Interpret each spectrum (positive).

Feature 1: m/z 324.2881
VERY STRONG (50-100%):
265.2542 [C18H33O+ (C2H5NO lost)], 283.2659 [C18H35O2+ (C2H3N lost)]
STRONG (20-50%):
121.1064, 163.1505, 247.2458
MEDIUM (5-20%):
97.1025 [C7H13+], 107.0866 [C8H11+], 143.1093, 209.1979, 284.2683
The ion is C20H38NO2+. A better scan would help confirm this. Retention time: 7.8 min.

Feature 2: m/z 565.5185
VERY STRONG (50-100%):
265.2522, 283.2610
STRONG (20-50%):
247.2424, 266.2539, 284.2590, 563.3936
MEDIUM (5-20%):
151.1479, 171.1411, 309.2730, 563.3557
The ion is C36H69O4+. Retention time: 7.8 min.

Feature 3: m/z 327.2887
VERY STRONG (50-100%):
265.2545 [C18H33O+ (C2H6O2 lost)]
STRONG (20-50%):
199.1665, 247.2406, 327.2896 [precursor]
MEDIUM (5-20%):
135.1182 [C10H15+ (C10H24O3 lost)], 191.1827, 266.2541, 281.2414, 299.2592 [C18H35O3+ (C2H4 lost)], 325.2638
Likely formula C20H38O3 ([M+H]+, ion C20H39O3+). Retention time: 7.8 min.

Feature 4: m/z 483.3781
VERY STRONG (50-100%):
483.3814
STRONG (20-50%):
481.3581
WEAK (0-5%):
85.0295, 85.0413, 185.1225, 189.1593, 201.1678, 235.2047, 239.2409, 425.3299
Ion formula probably C30H52NaO3+. A better scan would help confirm this. Retention time: 7.8 min.

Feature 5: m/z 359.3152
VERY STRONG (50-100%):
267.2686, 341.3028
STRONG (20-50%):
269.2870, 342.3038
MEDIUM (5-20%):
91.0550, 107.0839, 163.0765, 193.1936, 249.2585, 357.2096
Likely formula C21H42O4 ([M+H]+, ion C21H43O4+). Retention time: 7.8 min.

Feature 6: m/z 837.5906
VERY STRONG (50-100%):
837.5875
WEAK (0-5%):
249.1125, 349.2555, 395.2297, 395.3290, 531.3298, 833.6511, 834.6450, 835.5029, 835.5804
Ion formula probably C42H86NaO14+. This ion alone may not settle the call. Retention time: 7.9 min.

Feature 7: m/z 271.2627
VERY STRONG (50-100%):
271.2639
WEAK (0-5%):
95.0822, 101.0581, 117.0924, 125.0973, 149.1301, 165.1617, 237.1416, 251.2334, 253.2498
The ion is C17H35O2+. Retention time: 7.9 min.

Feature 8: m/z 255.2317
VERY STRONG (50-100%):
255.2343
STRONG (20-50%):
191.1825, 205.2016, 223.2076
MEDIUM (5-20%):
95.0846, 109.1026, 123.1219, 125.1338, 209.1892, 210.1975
The ion is C16H31O2+. A better scan would help confirm this. Retention time: 7.9 min.

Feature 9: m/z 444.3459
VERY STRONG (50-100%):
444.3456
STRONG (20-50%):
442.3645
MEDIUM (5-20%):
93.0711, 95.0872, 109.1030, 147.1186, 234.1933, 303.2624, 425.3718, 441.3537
Ion formula probably C28H46NO3+. Retention time: 7.9 min.

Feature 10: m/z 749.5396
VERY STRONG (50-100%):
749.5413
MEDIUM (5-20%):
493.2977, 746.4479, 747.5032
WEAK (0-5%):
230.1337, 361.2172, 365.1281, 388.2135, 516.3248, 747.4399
Ion formula probably C38H78NaO12+. This ion alone may not settle the call. Retention time: 7.9 min.

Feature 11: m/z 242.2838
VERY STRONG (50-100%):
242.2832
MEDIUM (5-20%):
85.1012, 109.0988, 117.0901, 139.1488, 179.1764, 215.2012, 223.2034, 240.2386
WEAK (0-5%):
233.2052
The ion is C16H36N+. Retention time: 7.9 min.

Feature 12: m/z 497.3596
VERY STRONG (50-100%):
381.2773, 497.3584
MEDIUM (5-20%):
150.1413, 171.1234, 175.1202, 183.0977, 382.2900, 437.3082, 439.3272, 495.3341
The ion is C30H50NaO4+. A better scan would help confirm this. Retention time: 7.9 min.

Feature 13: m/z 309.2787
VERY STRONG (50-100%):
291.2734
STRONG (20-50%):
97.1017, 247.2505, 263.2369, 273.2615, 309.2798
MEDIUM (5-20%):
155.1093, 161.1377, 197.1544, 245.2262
The ion is C20H37O2+. Retention time: 7.9 min.

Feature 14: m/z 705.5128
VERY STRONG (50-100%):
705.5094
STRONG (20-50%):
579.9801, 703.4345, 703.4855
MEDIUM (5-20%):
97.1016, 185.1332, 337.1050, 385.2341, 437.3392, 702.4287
Ion formula probably C36H74NaO11+. This ion alone may not settle the call. Retention time: 7.9 min.

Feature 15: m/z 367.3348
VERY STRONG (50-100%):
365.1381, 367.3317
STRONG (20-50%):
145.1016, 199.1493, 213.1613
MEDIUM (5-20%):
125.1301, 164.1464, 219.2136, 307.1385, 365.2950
Small ions: 145.1016 C11H13+. Retention time: 8.0 min.

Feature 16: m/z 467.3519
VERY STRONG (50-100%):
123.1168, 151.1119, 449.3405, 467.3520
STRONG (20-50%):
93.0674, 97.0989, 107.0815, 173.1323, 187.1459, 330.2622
Ion formula probably C31H47O3+. Retention time: 8.0 min.

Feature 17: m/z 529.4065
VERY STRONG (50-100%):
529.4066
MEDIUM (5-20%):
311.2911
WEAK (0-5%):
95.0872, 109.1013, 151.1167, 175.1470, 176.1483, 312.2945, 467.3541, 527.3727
Ion formula probably C28H58NaO7+. This ion alone may not settle the call. Retention time: 8.0 min.

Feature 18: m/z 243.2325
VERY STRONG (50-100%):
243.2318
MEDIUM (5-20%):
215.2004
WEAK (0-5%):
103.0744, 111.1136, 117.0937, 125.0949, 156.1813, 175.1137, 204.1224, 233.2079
Tentatively Ethyl tridecanoate, CCCCCCCCCCCCC(=O)OCC or a related isomer (C15H30O2, [M+H]+). Retention time: 8.0 min.

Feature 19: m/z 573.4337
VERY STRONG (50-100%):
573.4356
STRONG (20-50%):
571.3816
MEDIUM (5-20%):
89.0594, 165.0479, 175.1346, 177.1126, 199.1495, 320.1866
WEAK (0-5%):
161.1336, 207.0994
Ion formula probably C30H62NaO8+. This ion alone may not settle the call. Retention time: 8.0 min.

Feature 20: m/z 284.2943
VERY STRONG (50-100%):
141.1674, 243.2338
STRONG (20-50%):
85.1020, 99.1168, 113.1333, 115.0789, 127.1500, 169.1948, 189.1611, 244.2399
Likely formula C18H37NO ([M+H]+, ion C18H38NO+). Some main peaks are unassigned, so the spectrum may be mixed. Retention time: 8.0 min.

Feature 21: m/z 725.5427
VERY STRONG (50-100%):
311.2946 [C20H39O2+]
MEDIUM (5-20%):
312.2966, 313.2976, 725.5462 [precursor]
WEAK (0-5%):
133.0890, 177.1139, 221.1360, 377.2243, 722.4877, 723.4534
Ion formula probably C38H77O12+. A better scan would help confirm this. Retention time: 8.2 min.
Ranked candidates for C38H76O12 [M+H]+: CCCCCCCCCCCCCCCCCC(=O)OCCOCCOCCOCCOCCOCCOCCOCCOCCOCCO 13% | not listed 87%

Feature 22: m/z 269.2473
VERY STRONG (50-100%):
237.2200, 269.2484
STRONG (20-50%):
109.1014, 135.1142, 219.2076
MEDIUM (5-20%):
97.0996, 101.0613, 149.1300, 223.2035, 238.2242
The ion is C17H33O2+. A better scan would help confirm this. Retention time: 8.2 min.

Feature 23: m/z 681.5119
VERY STRONG (50-100%):
311.2933 [C20H39O2+]
MEDIUM (5-20%):
133.0858 [C6H13O3+], 312.2957, 681.5072
WEAK (0-5%):
89.0604, 177.1131, 221.1381, 333.1936, 443.3692, 679.4591
Tentatively CCCCCCCCCCCCCCCCCC(=O)OCCOCCOCCOCCOCCOCCOCCOCCOCCO or a related isomer (C36H72O11, [M+H]+). Retention time: 8.2 min.
Ranked candidates for C36H72O11 [M+H]+: CCCCCCCCCCCCCCCCCC(=O)OCCOCCOCCOCCOCCOCCOCCOCCOCCO 65% | not listed 35%

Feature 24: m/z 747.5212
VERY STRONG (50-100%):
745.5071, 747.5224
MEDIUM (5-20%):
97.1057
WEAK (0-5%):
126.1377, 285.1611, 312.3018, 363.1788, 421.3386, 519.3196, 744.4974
Ion formula probably C38H76NaO12+. A better scan would help confirm this. Retention time: 8.2 min.

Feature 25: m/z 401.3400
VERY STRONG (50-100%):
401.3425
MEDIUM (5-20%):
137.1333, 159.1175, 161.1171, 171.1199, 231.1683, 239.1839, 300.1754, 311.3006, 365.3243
The ion is C27H45O2+. Retention time: 8.2 min.

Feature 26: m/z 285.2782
VERY STRONG (50-100%):
85.1027 [C6H13+], 117.0921 [C6H13O2+ (C12H24 lost)], 184.1383
STRONG (20-50%):
111.0828, 112.0825, 149.1343 [C11H17+ (C7H20O2 lost)], 177.1649, 201.1858 [C12H25O2+ (C6H12 lost)], 219.2205, 237.2233 [C16H29O+ (C2H8O lost)]
Likely formula C18H36O2 ([M+H]+, ion C18H37O2+). Retention time: 8.2 min.
Ranked candidates for C18H36O2 [M+H]+: stearic acid, CCCCCCCCCCCCCCCCCC(=O)O 30% | Palmityl acetate, CCCCCCCCCCCCCCCCOC(C)=O 10% | dodecyl hexanoate, CCCCCCCCCCCCOC(=O)CCCCC 4% | not listed 56%

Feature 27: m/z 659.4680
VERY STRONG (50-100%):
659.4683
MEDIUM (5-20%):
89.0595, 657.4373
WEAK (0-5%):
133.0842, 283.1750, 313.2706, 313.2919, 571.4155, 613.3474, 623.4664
Ion formula probably C34H68NaO10+. This ion alone may not settle the call. Retention time: 8.2 min.

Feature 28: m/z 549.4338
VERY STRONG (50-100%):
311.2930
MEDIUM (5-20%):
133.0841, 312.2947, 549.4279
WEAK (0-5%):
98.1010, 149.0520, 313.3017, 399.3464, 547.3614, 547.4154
Ion formula probably C30H61O8+. A better scan would help confirm this. Retention time: 8.2 min.

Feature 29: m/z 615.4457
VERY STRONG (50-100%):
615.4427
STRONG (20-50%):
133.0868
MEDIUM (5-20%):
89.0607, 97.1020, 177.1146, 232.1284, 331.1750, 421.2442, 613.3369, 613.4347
Small ions: 97.1020 C7H13+, 89.0607 C4H9O2+. Retention time: 8.2 min.

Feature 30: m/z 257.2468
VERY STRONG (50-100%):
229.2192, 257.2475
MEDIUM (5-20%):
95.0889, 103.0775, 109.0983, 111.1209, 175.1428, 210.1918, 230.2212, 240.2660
The ion is C16H33O2+. Retention time: 8.3 min.

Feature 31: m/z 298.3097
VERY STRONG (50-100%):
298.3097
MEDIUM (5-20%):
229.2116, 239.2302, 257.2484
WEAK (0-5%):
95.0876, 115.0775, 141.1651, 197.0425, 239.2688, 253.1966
Ion formula probably C19H40NO+. Retention time: 8.3 min.

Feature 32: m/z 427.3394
VERY STRONG (50-100%):
125.0597 [C7H9O2+], 143.0703 [C7H11O3+], 425.3274
STRONG (20-50%):
97.0657 [C6H9O+], 267.2648
MEDIUM (5-20%):
95.0864 [C7H11+], 109.1022 [C8H13+], 111.1152, 113.0546, 425.4032
Ion formula probably C25H47O5+. Retention time: 8.3 min.

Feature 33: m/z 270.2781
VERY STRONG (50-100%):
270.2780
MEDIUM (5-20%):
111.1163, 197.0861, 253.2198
The ion is C17H36NO+. Retention time: 8.3 min.

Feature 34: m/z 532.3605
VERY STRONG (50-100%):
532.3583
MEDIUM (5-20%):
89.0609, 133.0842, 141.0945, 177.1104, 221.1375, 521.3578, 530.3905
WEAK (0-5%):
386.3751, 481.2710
Small ions: 89.0609 C4H9O2+. Retention time: 8.3 min.

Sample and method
Species: Homo sapiens
Mass spectrometer: maXis
Study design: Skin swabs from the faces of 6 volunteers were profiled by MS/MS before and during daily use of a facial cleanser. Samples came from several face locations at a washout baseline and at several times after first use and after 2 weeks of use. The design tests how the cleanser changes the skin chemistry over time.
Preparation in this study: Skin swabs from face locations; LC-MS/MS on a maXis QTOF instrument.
This injection: time: day 1, 24 hours after first use; treatment: Colgate facial cleanser; material: facial skin swab
Study: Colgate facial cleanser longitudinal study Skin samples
